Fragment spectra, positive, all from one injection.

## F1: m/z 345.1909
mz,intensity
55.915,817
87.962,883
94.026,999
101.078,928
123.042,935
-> Ion formula probably C17H29O7+. This ion alone may not settle the call. Some main peaks are unassigned, so the spectrum may be mixed. The spectrum may be mixed. Elutes at 0.6 min. Collision energy 30.

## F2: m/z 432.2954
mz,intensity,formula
59.060,329,
88.112,999,C5H14N+
89.060,300,C4H9O2+
115.918,218,
133.086,441,C6H13O3+
375.408,200,
-> Ion formula probably C22H42NO7+. This scan alone may not settle the call. (p = 0.77) The spectrum may be mixed. Elutes at 0.6 min. Collision energy 30.

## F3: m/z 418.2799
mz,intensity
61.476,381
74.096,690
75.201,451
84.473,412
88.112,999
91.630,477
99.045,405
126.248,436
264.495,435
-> Ion formula probably C21H40NO7+. Some main peaks are unassigned, so the spectrum may be mixed. The spectrum may be mixed. Elutes at 0.6 min. Collision energy 30.

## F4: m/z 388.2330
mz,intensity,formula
88.112,999,C5H14N+
89.060,329,C4H9O2+
102.128,140,C6H16N+
133.085,191,C6H13O3+
137.175,140,
299.199,166,
-> Ion formula probably C19H34NO7+. This scan alone may not settle the call. (p = 0.84) The spectrum may be mixed. Elutes at 0.6 min. Collision energy 30.

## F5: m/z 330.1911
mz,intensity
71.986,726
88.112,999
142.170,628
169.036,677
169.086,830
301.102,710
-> Composition C16H28NO6+; not identified further. This scan alone may not settle the call. The spectrum may be mixed. Elutes at 0.6 min. Collision energy 30.

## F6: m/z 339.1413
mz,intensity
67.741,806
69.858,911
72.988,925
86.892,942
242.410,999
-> Composition C15H24NaO7+; not identified further. This ion alone may not settle the call. Some main peaks are unassigned, so the spectrum may be mixed. The spectrum may be mixed. Elutes at 0.6 min. Collision energy 30.

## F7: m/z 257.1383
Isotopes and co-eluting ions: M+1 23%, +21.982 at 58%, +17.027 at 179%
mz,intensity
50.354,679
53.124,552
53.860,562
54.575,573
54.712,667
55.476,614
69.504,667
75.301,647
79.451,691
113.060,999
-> Composition C13H21O5+; not identified further. This ion alone may not settle the call. Some main peaks are unassigned, so the spectrum may be mixed. Elutes at 0.6 min. Collision energy 30.

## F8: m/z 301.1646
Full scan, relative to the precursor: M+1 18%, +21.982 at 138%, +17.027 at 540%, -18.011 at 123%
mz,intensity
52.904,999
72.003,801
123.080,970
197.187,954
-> Ion formula probably C15H25O6+. This scan alone may not settle the call. Some main peaks are unassigned, so the spectrum may be mixed. Elutes at 0.6 min. Collision energy 30.

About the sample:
Sample origin: Caenorhabditis elegans
Mass spectrometer: Thermo Orbitrap ID-X Tribrid
Genotype: wild type
Material: whole worms (day 1 adults)
Method: positive mode lipidomics, C18
Medium: NGM plates with OP50, 51 mM NaCl
Time: day 1 adult
Run details: sample source: C.Elegans tissue
Project: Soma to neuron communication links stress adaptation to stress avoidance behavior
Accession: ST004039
